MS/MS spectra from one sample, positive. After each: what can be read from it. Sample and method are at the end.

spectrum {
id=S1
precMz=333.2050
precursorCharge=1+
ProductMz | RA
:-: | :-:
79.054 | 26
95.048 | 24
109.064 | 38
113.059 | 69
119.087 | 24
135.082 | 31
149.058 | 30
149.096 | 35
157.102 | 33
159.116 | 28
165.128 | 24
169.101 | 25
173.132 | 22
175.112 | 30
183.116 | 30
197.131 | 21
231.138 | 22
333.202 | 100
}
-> Low-mass fragments fit 173.132 C13H17+, 169.101 C13H13+, 165.128 C11H17O+, 159.116 C12H15+, 79.054 C6H7+. Observed at 64 s.

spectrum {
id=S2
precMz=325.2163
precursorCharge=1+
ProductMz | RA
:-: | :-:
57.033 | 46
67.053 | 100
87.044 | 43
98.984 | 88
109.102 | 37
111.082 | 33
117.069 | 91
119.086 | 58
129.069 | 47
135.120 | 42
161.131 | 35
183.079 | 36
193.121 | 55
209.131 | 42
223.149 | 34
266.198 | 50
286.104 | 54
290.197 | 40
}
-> Best ion formula, uncertain: C22H29O2+. Observed at 65 s.

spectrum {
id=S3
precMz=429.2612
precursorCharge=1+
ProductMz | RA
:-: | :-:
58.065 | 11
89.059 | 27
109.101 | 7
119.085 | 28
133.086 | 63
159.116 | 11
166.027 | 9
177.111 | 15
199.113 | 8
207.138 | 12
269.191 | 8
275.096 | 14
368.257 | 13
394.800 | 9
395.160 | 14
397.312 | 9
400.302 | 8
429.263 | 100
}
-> Best ion formula, uncertain: C24H38NaO5+. This scan alone may not settle the call. Confidence 0.79. Observed at 71 s.
Annotated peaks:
  109.101: C8H13+
  119.085: C9H11+
  159.116: C12H15+
  207.138: C13H19O2+
  269.191: C19H25O+
  368.257: C21H36O5+•
  429.263: C24H38NaO5+ precursor

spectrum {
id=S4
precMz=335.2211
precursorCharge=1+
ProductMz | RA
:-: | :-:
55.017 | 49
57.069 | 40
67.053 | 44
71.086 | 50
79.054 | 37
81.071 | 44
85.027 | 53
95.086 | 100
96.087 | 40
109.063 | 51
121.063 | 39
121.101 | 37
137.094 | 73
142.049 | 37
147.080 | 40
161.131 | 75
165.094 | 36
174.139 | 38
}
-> Composition C20H31O4+; not identified further. Observed at 75 s.

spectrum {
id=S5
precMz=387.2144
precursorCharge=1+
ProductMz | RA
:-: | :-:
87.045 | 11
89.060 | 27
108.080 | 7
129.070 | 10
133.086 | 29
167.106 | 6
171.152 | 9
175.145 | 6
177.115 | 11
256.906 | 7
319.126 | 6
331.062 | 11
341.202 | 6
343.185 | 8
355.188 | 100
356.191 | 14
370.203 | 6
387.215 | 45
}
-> Best ion formula, uncertain: C21H32NaO5+. Confidence 0.78. Observed at 85 s.
Annotated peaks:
  87.045: C4H7O2+
  129.070: C10H9+
  167.106: C10H15O2+
  355.188: C20H28NaO4+ loss of CH4O
  387.215: C21H32NaO5+ precursor

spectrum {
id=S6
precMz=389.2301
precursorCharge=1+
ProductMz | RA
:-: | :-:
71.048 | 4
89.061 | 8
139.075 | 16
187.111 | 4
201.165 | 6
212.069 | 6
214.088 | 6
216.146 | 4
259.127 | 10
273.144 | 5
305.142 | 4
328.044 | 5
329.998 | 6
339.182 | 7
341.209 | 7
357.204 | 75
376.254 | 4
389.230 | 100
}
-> Best ion formula, uncertain: C21H34NaO5+. Confidence 0.81. Observed at 91 s.
Annotated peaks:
  139.075: C8H11O2+
  187.111: C13H15O+
  201.165: C15H21+
  341.209: C20H30NaO3+ loss of CH4O2
  357.204: C20H30NaO4+ loss of CH4O
  389.230: C21H34NaO5+ precursor

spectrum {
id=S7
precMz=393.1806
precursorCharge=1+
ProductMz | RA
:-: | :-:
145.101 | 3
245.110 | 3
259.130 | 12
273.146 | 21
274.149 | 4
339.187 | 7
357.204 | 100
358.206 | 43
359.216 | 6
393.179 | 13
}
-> Best ion formula, uncertain: C20H31ClNaO4+. Confidence 0.81. Observed at 92 s.
Annotated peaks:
  259.130: C14H20NaO3+
  273.146: C15H22NaO3+
  357.204: C20H30NaO4+ loss of HCl
  393.179: C20H31ClNaO4+ precursor

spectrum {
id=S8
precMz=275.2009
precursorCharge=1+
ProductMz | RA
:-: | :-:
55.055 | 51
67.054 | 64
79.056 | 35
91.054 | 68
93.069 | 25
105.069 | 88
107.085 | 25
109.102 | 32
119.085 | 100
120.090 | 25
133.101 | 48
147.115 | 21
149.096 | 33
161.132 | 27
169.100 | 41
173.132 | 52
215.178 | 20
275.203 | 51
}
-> Low-mass fragments fit 173.132 C13H17+, 161.132 C12H17+, 133.101 C10H13+, 119.085 C9H11+, 109.102 C8H13+, 107.085 C8H11+, 91.054 C7H7+, 67.054 C5H7+, 55.055 C4H7+. Commonly read as 91.054 (benzyl or tropylium), though other structures fit. Observed at 95 s.

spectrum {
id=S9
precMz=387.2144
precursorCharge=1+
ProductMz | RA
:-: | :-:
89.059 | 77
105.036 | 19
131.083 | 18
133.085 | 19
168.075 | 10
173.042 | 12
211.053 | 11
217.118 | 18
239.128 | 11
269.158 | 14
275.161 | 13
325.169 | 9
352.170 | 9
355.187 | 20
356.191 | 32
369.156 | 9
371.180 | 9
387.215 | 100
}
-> Best ion formula, uncertain: C21H32NaO5+. Confidence 0.51. Observed at 110 s.
Annotated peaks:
  173.042: C5H10NaO5+
  239.128: C13H19O4+
  275.161: C15H24NaO3+
  355.187: C20H28NaO4+ loss of CH4O
  387.215: C21H32NaO5+ precursor

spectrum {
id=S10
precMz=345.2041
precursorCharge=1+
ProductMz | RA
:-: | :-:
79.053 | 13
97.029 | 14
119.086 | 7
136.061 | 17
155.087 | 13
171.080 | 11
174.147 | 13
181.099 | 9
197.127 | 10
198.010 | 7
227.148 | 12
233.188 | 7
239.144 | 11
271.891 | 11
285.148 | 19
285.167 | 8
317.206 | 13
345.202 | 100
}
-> Low-mass fragments fit 119.086 C9H11+, 97.029 C5H5O2+, 79.053 C6H7+. Observed at 110 s.

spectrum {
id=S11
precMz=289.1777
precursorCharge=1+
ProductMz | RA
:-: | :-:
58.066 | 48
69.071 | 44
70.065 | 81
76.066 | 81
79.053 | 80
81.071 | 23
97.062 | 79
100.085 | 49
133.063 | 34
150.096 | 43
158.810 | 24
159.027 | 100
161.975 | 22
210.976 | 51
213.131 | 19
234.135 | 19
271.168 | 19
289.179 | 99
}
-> Low-mass fragments fit 70.065 C4H8N+, 69.071 C5H9+, 58.066 C3H8N+. Commonly read as 70.065 (proline immonium), though other structures fit. Observed at 113 s.

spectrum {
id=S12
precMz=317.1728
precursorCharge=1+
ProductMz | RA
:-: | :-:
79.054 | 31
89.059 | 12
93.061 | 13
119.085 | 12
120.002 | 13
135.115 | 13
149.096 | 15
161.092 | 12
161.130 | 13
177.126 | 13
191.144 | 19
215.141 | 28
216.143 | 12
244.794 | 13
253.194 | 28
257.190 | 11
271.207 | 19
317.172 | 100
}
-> Composition C17H26NaO4+; not identified further. Observed at 115 s.

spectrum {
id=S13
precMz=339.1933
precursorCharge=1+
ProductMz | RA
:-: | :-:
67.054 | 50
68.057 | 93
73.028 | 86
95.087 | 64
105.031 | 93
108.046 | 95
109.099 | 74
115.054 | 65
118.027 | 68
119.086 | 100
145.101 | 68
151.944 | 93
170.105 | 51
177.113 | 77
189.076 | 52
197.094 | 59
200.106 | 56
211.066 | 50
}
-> C20H28NaO3+; most likely C20H28O3 as [M+Na]+. No structure assigned. Much of the strong signal is not assigned to this ion. Observed at 118 s.

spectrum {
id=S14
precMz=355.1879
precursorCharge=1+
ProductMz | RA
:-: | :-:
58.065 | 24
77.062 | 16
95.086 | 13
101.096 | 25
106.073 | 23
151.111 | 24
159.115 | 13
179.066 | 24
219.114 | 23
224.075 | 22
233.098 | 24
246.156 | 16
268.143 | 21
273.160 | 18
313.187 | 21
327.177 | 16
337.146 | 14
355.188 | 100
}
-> Low-mass fragments fit 58.065 C3H8N+. Observed at 121 s.

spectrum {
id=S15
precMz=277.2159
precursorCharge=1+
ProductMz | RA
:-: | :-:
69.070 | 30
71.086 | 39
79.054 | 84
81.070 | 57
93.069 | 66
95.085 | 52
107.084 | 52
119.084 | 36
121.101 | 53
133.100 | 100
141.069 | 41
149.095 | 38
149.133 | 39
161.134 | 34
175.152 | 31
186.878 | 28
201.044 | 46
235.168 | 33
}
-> Composition C18H29O2+; not identified further. Confidence 0.99. Observed at 124 s.
Annotated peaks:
  69.070: C5H9+
  71.086: C5H11+
  79.054: C6H7+
  81.070: C6H9+
  93.069: C7H9+
  95.085: C7H11+
  121.101: C9H13+
  141.069: C11H9+
  149.095: C10H13O+
  149.133: C11H17+
  235.168: C15H23O2+ loss of C3H6

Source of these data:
Source: Tunicata
MS platform: 6545 Q-TOF LC/MS
Preparation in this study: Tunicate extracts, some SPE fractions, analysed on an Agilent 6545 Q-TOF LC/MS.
Material: tunicate
Method: Agilent 6545 Q-TOF LC/MS
Dataset: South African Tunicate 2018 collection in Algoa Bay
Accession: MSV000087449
